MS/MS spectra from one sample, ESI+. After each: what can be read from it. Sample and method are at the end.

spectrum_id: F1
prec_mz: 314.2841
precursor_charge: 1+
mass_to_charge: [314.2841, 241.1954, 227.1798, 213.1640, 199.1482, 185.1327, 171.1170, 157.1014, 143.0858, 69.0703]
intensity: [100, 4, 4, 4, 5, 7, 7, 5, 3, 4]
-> Tentative composition C22H36N+. Elutes at 3.8 min.
Peak formulas, by exact mass: 314.2841 C22H36N+ precursor; 241.1954 C18H25+ (loss of C4H11N); 227.1798 C17H23+ (loss of C5H13N); 213.1640 C16H21+; 199.1482 C15H19+; 185.1327 C14H17+; 171.1170 C13H15+; 157.1014 C12H13+; 143.0858 C11H11+; 69.0703 C5H9+
Ranked candidates for C22H35N [M+H]+: CC(C)c1ccc2c(c1)CCC1C(C)(CN(C)C)CCCC21C 15%; CCNCC1(C)CCCC2(C)c3ccc(C(C)C)cc3CCC12 10%; none of these 75%

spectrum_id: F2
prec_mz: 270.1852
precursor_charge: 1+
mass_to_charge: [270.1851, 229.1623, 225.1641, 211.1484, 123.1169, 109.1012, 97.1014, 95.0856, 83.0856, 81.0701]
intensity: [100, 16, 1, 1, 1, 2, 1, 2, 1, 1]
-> Tentative composition C18H24NO+. Elutes at 3.8 min.

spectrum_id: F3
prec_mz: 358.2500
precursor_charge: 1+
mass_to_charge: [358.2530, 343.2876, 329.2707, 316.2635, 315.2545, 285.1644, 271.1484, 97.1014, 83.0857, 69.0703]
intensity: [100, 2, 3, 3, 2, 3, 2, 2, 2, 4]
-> Low-mass fragments fit 97.1014 C7H13+, 83.0857 C6H11+, 69.0703 C5H9+. Elutes at 3.8 min.

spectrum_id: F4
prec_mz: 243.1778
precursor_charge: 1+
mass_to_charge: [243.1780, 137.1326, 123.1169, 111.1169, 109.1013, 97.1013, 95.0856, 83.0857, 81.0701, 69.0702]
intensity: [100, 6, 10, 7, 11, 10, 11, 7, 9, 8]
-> Ion C14H27OS+, likely [M+H]+ of C14H26OS; structure open. A better scan would help confirm this. Elutes at 3.8 min.
Peak formulas, by exact mass: 243.1780 C14H27OS+ precursor; 137.1326 C10H17+; 123.1169 C9H15+; 111.1169 C8H15+; 109.1013 C8H13+; 97.1013 C7H13+; 95.0856 C7H11+; 83.0857 C6H11+; 81.0701 C6H9+; 69.0702 C5H9+

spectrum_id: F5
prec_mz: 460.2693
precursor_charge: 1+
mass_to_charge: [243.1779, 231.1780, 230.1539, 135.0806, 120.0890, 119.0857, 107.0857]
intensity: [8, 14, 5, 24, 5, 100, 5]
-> Low-mass fragments fit 119.0857 C9H11+. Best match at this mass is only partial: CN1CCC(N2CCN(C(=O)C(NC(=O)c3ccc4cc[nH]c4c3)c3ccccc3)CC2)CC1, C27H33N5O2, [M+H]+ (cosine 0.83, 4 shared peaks). Elutes at 3.9 min.

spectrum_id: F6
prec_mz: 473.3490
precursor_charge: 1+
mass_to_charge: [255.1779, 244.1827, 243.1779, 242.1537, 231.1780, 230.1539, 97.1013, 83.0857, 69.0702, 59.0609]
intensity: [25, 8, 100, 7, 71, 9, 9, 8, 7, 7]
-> Low-mass fragments fit 97.1013 C7H13+, 83.0857 C6H11+, 69.0702 C5H9+, 59.0609 C2H7N2+. Elutes at 3.9 min.

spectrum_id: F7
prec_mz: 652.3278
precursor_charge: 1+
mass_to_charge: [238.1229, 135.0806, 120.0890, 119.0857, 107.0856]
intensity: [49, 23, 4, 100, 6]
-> Low-mass fragments fit 119.0857 C9H11+, 107.0856 C8H11+. Elutes at 3.9 min.

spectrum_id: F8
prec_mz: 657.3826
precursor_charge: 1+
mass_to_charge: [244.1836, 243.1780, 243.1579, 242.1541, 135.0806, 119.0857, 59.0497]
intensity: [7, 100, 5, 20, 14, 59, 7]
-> Low-mass fragments fit 119.0857 C9H11+, 59.0497 C3H7O+. Elutes at 3.9 min.

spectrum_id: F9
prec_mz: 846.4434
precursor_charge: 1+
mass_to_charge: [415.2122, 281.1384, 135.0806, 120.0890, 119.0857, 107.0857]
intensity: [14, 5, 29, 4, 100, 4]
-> Tentative composition C48H64NO12+. Another ion of the same compound would help confirm this. Elutes at 3.9 min.
Peak formulas, by exact mass: 415.2122 C24H31O6+; 281.1384 C15H21O5+; 135.0806 C9H11O+; 119.0857 C9H11+; 107.0857 C8H11+

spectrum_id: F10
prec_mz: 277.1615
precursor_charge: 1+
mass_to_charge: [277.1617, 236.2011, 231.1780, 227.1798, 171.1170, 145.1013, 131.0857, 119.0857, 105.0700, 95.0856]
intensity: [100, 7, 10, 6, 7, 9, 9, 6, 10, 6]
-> Low-mass fragments fit 171.1170 C13H15+, 145.1013 C11H13+, 131.0857 C10H11+, 119.0857 C9H11+, 105.0700 C8H9+, 95.0856 C7H11+. Elutes at 3.9 min.

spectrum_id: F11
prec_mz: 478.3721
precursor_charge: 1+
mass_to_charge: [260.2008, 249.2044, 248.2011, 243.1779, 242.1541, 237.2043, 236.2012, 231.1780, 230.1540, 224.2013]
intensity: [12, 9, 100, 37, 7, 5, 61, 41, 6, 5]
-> Ranked ion formulas (unconfirmed): C29H52NO2S+ 0.23. Elutes at 3.9 min.

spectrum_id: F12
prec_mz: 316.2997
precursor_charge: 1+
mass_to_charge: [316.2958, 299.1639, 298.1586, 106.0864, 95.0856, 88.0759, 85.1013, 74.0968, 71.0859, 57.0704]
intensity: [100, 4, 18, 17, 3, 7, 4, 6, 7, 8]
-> Low-mass fragments fit 106.0864 C4H12NO2+, 95.0856 C7H11+, 88.0759 C4H10NO+, 85.1013 C6H13+, 74.0968 C4H12N+, 71.0859 C5H11+, 57.0704 C4H9+. Elutes at 3.9 min.

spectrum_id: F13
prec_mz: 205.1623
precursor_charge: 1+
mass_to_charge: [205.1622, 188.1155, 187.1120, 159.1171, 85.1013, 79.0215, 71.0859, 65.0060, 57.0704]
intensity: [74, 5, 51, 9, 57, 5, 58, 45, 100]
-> Ion C11H25OS+, likely [M+H]+ of C11H24OS; structure open. Elutes at 3.9 min.
Peak formulas, by exact mass: 205.1622 C11H25OS+ precursor; 85.1013 C6H13+; 79.0215 C2H7OS+; 71.0859 C5H11+; 65.0060 CH5OS+; 57.0704 C4H9+

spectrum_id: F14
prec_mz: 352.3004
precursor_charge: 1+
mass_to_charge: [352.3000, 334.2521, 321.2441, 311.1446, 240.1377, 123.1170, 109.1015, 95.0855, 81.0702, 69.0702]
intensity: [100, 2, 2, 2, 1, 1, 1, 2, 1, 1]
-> Low-mass fragments fit 123.1170 C9H15+, 109.1015 C8H13+, 95.0855 C7H11+, 81.0702 C6H9+, 69.0702 C5H9+. Elutes at 3.9 min.

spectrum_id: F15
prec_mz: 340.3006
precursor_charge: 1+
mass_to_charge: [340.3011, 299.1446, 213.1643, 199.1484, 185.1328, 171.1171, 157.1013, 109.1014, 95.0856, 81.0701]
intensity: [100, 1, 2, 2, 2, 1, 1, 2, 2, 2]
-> Tentative composition C24H38N+. Elutes at 3.9 min.
Peak formulas, by exact mass: 340.3011 C24H38N+ precursor; 213.1643 C16H21+; 199.1484 C15H19+; 185.1328 C14H17+; 171.1171 C13H15+; 157.1013 C12H13+; 109.1014 C8H13+; 95.0856 C7H11+; 81.0701 C6H9+

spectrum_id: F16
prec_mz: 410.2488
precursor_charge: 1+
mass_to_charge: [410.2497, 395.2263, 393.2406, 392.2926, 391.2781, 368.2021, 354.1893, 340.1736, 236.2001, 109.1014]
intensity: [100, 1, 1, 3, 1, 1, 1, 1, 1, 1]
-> Mass differences fit C3H6 to 368.2021. Low-mass fragments fit 109.1014 C8H13+. Elutes at 3.9 min.

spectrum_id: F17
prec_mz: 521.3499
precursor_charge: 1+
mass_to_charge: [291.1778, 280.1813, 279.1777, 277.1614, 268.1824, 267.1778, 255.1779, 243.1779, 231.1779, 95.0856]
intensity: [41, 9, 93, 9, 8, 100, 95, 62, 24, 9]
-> Low-mass fragments fit 95.0856 C7H11+. Elutes at 3.9 min.

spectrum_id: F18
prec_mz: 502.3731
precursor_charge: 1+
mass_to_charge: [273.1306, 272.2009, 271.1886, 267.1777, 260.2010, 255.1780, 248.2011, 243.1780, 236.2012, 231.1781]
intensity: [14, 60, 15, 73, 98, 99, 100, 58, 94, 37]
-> Tentative composition C27H52NO7+. Elutes at 3.9 min.
Peak formulas, by exact mass: 272.2009 C18H26NO+; 260.2010 C17H26NO+; 248.2011 C16H26NO+; 236.2012 C15H26NO+

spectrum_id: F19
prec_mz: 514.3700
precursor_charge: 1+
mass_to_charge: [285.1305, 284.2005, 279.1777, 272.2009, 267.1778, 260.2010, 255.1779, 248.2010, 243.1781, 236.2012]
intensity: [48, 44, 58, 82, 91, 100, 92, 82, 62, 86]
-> No confident match or formula. Elutes at 3.9 min.

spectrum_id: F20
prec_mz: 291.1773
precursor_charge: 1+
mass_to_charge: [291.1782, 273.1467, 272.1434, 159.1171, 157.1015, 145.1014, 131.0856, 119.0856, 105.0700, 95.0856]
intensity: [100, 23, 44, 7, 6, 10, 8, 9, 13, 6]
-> Low-mass fragments fit 159.1171 C12H15+, 157.1015 C12H13+, 145.1014 C11H13+, 131.0856 C10H11+, 119.0856 C9H11+, 105.0700 C8H9+, 95.0856 C7H11+. Elutes at 3.9 min.

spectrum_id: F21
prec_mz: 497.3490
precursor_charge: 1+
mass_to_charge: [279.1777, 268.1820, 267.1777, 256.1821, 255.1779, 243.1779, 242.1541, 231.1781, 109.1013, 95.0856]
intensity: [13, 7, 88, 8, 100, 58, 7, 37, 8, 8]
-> Low-mass fragments fit 109.1013 C8H13+, 95.0856 C7H11+. Elutes at 4.0 min.

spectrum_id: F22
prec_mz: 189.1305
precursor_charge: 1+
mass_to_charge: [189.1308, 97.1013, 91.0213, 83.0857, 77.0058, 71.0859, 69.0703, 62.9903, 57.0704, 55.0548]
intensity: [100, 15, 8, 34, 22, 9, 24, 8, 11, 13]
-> Ion C10H21OS+, likely [M+H]+ of C10H20OS; structure open. Elutes at 4.0 min.
Peak formulas, by exact mass: 189.1308 C10H21OS+ precursor; 97.1013 C7H13+ (loss of C3H8OS); 91.0213 C3H7OS+ (loss of C7H14); 83.0857 C6H11+; 77.0058 C2H5OS+; 71.0859 C5H11+; 69.0703 C5H9+; 62.9903 CH3OS+; 57.0704 C4H9+; 55.0548 C4H7+

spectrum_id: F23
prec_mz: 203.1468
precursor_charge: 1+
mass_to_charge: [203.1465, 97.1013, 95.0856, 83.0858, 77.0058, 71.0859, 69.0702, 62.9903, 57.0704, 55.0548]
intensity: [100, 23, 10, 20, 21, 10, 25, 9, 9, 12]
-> Ion C11H23OS+, likely [M+H]+ of C11H22OS; structure open. Elutes at 4.0 min.
Peak formulas, by exact mass: 203.1465 C11H23OS+ precursor; 97.1013 C7H13+; 95.0856 C7H11+; 83.0858 C6H11+; 77.0058 C2H5OS+; 71.0859 C5H11+; 69.0702 C5H9+; 62.9903 CH3OS+; 57.0704 C4H9+; 55.0548 C4H7+

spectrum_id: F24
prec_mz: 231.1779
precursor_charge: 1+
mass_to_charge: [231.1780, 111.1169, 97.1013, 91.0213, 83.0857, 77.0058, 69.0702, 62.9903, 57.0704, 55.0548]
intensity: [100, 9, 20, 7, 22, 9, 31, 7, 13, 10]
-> Ion C13H27OS+, likely [M+H]+ of C13H26OS; structure open. Elutes at 4.0 min.
Peak formulas, by exact mass: 231.1780 C13H27OS+ precursor; 111.1169 C8H15+; 97.1013 C7H13+; 91.0213 C3H7OS+; 83.0857 C6H11+; 77.0058 C2H5OS+; 69.0702 C5H9+; 62.9903 CH3OS+; 57.0704 C4H9+; 55.0548 C4H7+
Ranked candidates for C13H26OS [M+H]+: 1-sulfinyltridecane, CCCCCCCCCCCCC=S=O 11%; none of these 89%

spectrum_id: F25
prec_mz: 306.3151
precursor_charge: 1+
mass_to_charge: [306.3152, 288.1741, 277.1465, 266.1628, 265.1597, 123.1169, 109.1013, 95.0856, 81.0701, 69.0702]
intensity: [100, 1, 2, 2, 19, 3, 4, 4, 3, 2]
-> Low-mass fragments fit 123.1169 C9H15+, 109.1013 C8H13+, 95.0856 C7H11+, 81.0701 C6H9+, 69.0702 C5H9+. Elutes at 4.0 min.

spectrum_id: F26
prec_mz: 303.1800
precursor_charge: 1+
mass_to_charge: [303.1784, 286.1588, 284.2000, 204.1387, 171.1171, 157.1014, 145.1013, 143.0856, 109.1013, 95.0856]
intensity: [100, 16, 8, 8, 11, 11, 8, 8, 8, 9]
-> Low-mass fragments fit 157.1014 C12H13+, 109.1013 C8H13+, 95.0856 C7H11+. Elutes at 4.0 min.

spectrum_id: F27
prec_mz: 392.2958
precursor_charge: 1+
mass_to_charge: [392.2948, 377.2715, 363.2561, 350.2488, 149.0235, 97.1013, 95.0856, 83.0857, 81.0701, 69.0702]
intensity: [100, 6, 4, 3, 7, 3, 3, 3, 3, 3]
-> Mass differences fit C3H6 to 350.2488. Low-mass fragments fit 97.1013 C7H13+, 95.0856 C7H11+, 83.0857 C6H11+, 81.0701 C6H9+, 69.0702 C5H9+. Elutes at 4.0 min.

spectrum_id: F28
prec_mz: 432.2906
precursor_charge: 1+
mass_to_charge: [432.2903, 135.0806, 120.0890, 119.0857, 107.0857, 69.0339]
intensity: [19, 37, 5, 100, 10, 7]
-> Low-mass fragments fit 119.0857 C9H11+, 107.0857 C8H11+, 69.0339 C4H5O+. Elutes at 4.0 min.

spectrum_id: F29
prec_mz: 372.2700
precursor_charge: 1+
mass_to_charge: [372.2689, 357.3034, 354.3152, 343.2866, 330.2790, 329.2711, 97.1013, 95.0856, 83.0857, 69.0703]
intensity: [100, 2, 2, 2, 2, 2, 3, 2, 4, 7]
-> Tentative composition C22H39NNaS+. Elutes at 4.0 min.
Peak formulas, by exact mass: 372.2689 C22H39NNaS+ precursor; 97.1013 C7H13+; 95.0856 C7H11+; 83.0857 C6H11+; 69.0703 C5H9+

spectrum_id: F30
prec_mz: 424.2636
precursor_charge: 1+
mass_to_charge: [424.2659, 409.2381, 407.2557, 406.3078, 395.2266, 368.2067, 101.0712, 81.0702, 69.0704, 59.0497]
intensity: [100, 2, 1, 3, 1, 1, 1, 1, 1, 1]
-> Low-mass fragments fit 101.0712 C4H9N2O+, 81.0702 C6H9+, 69.0704 C5H9+, 59.0497 C3H7O+. Elutes at 4.0 min.

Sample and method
Source given for the study: environmental samples
Mass spectrometer: Q Exactive
Preparation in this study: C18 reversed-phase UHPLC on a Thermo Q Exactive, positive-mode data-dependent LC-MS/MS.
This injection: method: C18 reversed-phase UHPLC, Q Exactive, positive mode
Title: EMP 500 Metabolomics
